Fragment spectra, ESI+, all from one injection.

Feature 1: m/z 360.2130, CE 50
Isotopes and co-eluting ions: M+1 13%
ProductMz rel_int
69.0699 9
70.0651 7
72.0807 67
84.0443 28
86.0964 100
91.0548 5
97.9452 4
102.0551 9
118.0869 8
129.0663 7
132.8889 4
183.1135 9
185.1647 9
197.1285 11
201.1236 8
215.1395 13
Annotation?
Tentatively Glu-Val-Leu, CC(C)CC(NC(=O)C(NC(=O)C(N)CCC(=O)O)C(C)C)C(=O)O or a related isomer (C16H29N3O6, [M+H]+). Likely class: Polypeptides. tR 5.9 min.
Annotated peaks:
  m/z 69.0699 C5H9+
  m/z 70.0651 C4H8N+
  m/z 72.0807 C4H10N+
  m/z 84.0443 C4H6NO+
  m/z 86.0964 C5H12N+
  m/z 91.0548 C7H7+
  m/z 102.0551 C4H8NO2+
  m/z 118.0869 C5H12NO2+
  m/z 129.0663 C5H9N2O2+
  m/z 183.1135 C9H15N2O2+
  m/z 185.1647 C10H21N2O+
  m/z 197.1285 C10H17N2O2+
  m/z 201.1236 C9H17N2O3+
  m/z 215.1395 C10H19N2O3+
Chance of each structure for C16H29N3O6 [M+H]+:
  Glu-Val-Ile, CCC(C)C(NC(=O)C(NC(=O)C(N)CCC(=O)O)C(C)C)C(=O)O (0.30)
  Glu-Val-Leu, CC(C)CC(NC(=O)C(NC(=O)C(N)CCC(=O)O)C(C)C)C(=O)O (0.10)
  not listed (0.60)

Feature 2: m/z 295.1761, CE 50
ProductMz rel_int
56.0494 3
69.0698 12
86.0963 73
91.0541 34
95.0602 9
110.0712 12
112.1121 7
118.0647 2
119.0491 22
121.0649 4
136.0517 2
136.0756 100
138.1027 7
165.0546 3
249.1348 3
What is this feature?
Tentative composition C14H23N4O3+. The spectrum may be mixed. tR 5.9 min.
Annotated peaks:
  m/z 69.0698 C5H9+
  m/z 86.0963 C5H12N+
  m/z 91.0541 C7H7+
  m/z 95.0602 C5H7N2+
  m/z 110.0712 C5H8N3+
  m/z 112.1121 C7H14N+
  m/z 119.0491 C8H7O+
  m/z 136.0756 C8H10NO+
  m/z 138.1027 C7H12N3+

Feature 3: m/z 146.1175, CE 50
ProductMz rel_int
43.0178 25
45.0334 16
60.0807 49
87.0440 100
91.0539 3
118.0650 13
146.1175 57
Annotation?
Tentatively Deoxycarnitine, C[N+](C)(C)CCCC(=O)O (C7H16NO2, [M]+). tR 5.9 min.
Annotated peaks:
  m/z 43.0178 C2H3O+
  m/z 45.0334 C2H5O+
  m/z 60.0807 C3H10N+ loss of C4H6O2
  m/z 87.0440 C4H7O2+ loss of C3H9N
  m/z 146.1175 precursor
Chance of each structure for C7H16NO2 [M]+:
  Deoxycarnitine, C[N+](C)(C)CCCC(=O)O (0.63)
  Acetylcholine, CC(=O)OCC[N+](C)(C)C (0.10)
  not listed (0.27)

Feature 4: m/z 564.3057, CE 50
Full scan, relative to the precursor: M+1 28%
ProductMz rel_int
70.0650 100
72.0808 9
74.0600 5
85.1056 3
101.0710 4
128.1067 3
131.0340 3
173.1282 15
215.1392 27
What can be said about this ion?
Low-mass fragments fit 173.1282 C8H17N2O2+, 72.0808 C4H10N+, 70.0650 C4H8N+. Often a marker: 70.0650 (proline immonium); isomers are possible. Tentative formulas, best first: C32H42N3O6+ (95% of fragment height). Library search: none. tR 5.9 min.

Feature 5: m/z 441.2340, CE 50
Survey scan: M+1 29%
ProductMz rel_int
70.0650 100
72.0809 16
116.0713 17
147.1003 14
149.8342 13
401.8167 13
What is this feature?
C20H33N4O7+; most likely C20H32N4O7 as [M+H]+. No structure assigned. This scan alone may not settle the call. tR 5.9 min.
Annotated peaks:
  m/z 70.0650 C4H8N+
  m/z 72.0809 C4H10N+
  m/z 116.0713 C5H10NO2+

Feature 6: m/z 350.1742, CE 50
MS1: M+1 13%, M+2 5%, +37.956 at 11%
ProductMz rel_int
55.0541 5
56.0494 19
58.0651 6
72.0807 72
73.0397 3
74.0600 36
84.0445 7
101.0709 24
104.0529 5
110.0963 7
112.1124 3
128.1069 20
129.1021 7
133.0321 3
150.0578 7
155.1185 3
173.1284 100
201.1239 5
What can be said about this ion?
Tentatively Thr-Val-Met, CSCCC(NC(=O)C(NC(=O)C(N)C(C)O)C(C)C)C(=O)O or a related isomer (C14H27N3O5S, [M+H]+). Likely class: Carboxylic acids and derivatives. tR 5.9 min.
Annotated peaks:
  m/z 55.0541 C4H7+
  m/z 56.0494 C3H6N+
  m/z 58.0651 C3H8N+
  m/z 72.0807 C4H10N+
  m/z 74.0600 C3H8NO+
  m/z 84.0445 C4H6NO+
  m/z 101.0709 C4H9N2O+
  m/z 104.0529 C4H10NS+
  m/z 110.0963 C7H12N+
  m/z 128.1069 C7H14NO+
  m/z 129.1021 C6H13N2O+
  m/z 150.0578 C5H12NO2S+
  m/z 173.1284 C8H17N2O2+
  m/z 201.1239 C9H17N2O3+
Chance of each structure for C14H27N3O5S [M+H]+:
  Thr-Val-Met, CSCCC(NC(=O)C(NC(=O)C(N)C(C)O)C(C)C)C(=O)O (0.68)
  Val-Thr-Met, CSCCC(NC(=O)C(NC(=O)C(N)C(C)C)C(C)O)C(=O)O (0.05)
  not listed (0.27)

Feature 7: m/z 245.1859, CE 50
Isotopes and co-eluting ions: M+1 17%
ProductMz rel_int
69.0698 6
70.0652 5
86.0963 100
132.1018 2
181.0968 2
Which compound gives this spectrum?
Tentatively H-Leu-Ile-OH, CCC(C)C(NC(=O)C(N)CC(C)C)C(=O)O or a related isomer (C12H24N2O3, [M+H]+). Likely class: Carboxylic acids and derivatives. tR 5.9 min.
Annotated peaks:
  m/z 69.0698 C5H9+
  m/z 70.0652 C4H8N+
  m/z 86.0963 C5H12N+

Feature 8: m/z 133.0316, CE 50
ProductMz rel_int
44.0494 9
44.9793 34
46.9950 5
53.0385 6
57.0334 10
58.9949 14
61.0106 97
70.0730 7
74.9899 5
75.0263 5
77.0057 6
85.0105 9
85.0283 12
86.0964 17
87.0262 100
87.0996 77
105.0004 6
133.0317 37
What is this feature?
Neutral losses: CH2O2 to 87.0262. Low-mass fragments fit 85.0283 C4H5O2+, 57.0334 C3H5O+, 53.0385 C4H5+. No confident formula. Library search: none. The spectrum may be mixed. tR 5.9 min.

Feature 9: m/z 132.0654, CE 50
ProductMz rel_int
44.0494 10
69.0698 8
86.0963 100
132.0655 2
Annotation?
The ion is C5H10NO3+. Much of the strong signal is not assigned to this ion. The spectrum may be mixed. tR 5.9 min.

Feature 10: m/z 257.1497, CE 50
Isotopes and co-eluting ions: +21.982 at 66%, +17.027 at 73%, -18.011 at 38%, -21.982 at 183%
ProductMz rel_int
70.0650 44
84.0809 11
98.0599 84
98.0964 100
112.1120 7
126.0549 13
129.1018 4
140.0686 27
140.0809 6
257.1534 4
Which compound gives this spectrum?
C12H21N2O4+; most likely C12H20N2O4 as [M+H]+. No structure assigned. Likely class: Carboxylic acids and derivatives. tR 5.9 min.
Annotated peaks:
  m/z 70.0650 C4H8N+
  m/z 84.0809 C5H10N+
  m/z 98.0599 C5H8NO+
  m/z 98.0964 C6H12N+
  m/z 112.1120 C7H14N+
  m/z 126.0549 C6H8NO2+
Chance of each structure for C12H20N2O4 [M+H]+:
  CCC(C)C(NC(=O)CN1CCCC1=O)C(=O)O (0.10)
  CC(C)CC(NC(=O)C1CCCN1C=O)C(=O)O (in silico) (0.06)
  CCC(C)C(NC(=O)C1CCCN1C=O)C(=O)O (in silico) (0.05)
  CC(C)CC(NC(=O)CN1CCCC1=O)C(=O)O (0.03)
  not listed (0.76)

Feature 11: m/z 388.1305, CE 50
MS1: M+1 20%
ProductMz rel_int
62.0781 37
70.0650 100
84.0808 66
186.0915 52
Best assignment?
Tentative composition C14H27KN3O5S+. Another ion of the same compound would help confirm this. tR 5.9 min.
Annotated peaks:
  m/z 70.0650 C4H8N+
  m/z 84.0808 C5H10N+
  m/z 186.0915 C12H12NO+

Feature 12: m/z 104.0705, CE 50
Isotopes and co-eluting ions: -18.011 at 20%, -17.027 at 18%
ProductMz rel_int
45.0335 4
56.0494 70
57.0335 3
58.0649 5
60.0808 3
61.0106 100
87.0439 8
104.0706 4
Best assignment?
C4H10NO2+; most likely C4H9NO2 as [M+H]+. No structure assigned. Much of the strong signal is not assigned to this ion. tR 5.9 min.

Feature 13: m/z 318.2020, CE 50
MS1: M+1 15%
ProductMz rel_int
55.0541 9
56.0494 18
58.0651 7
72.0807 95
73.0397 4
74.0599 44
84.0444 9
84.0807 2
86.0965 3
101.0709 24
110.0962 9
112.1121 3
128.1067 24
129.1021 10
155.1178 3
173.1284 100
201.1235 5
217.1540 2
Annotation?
Tentatively Thr-Val-Val, CC(C)C(NC(=O)C(NC(=O)C(N)C(C)O)C(C)C)C(=O)O or a related isomer (C14H27N3O5, [M+H]+). Likely class: Polypeptides. tR 5.9 min.
Annotated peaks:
  m/z 55.0541 C4H7+
  m/z 56.0494 C3H6N+
  m/z 58.0651 C3H8N+
  m/z 72.0807 C4H10N+
  m/z 74.0599 C3H8NO+
  m/z 84.0444 C4H6NO+
  m/z 101.0709 C4H9N2O+
  m/z 110.0962 C7H12N+
  m/z 128.1067 C7H14NO+
  m/z 129.1021 C6H13N2O+
  m/z 173.1284 C8H17N2O2+
  m/z 201.1235 C9H17N2O3+
Chance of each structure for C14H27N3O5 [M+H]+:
  Thr-Val-Val, CC(C)C(NC(=O)C(NC(=O)C(N)C(C)O)C(C)C)C(=O)O (0.59)
  not listed (0.41)

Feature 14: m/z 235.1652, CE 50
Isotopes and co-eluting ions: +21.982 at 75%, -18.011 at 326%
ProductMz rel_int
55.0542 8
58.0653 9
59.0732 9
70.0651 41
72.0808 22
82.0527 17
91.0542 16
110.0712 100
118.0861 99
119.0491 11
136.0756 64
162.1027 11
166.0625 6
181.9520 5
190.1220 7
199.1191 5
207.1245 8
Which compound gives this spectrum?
Tentative composition C10H23N2O4+. Likely class: Carboxylic acids and derivatives. tR 5.9 min.
Annotated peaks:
  m/z 55.0542 C4H7+
  m/z 58.0653 C3H8N+
  m/z 70.0651 C4H8N+
  m/z 72.0808 C4H10N+
  m/z 91.0542 C7H7+
  m/z 118.0861 C5H12NO2+
  m/z 119.0491 C8H7O+
  m/z 136.0756 C8H10NO+ loss of C2H13NO3

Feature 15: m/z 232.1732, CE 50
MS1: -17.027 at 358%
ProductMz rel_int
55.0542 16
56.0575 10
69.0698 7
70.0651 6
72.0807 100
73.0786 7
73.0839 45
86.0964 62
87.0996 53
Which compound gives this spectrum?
Tentatively ValylIsoleucine, CCC(C)C(NC(=O)C(N)C(C)C)C(=O)O or a related isomer (C11H22N2O3, [M+H]+). Likely class: Carboxylic acids and derivatives. What was isolated is the M+1 isotope of that ion. tR 5.9 min.

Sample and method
MS platform: Thermo Orbitrap Exploris 240
Sample: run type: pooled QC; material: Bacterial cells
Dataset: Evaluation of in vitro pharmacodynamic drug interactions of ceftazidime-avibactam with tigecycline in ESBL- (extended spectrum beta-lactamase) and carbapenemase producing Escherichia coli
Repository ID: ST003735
